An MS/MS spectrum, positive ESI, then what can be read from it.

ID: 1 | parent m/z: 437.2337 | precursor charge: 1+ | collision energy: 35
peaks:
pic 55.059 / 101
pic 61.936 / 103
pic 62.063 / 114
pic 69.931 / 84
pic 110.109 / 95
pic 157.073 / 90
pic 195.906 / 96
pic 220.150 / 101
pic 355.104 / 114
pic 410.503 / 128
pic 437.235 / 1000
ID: Composition C18H38NaO10+; not identified further. Another ion of the same compound would help confirm this. Elutes at 1.8 min.

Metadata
Acquired on: Thermo Q Exactive Orbitrap
Study design: Retinal metabolite changes in transgenic Xenopus laevis after optic nerve crush injury, compared with sham surgery and uninjured contralateral controls. Retinas were sampled 12 and 27 days after injury, with pooled retinas per sample.
Run type: pooled QC
This injection: chromatography: HILIC; Thermo Accucore Amide HILIC (150 x 2.1mm, 2.6um); material: Eye tissue
Data set: Metabolomic analysis of Axon Regeneration in Xenopus laevis Retina
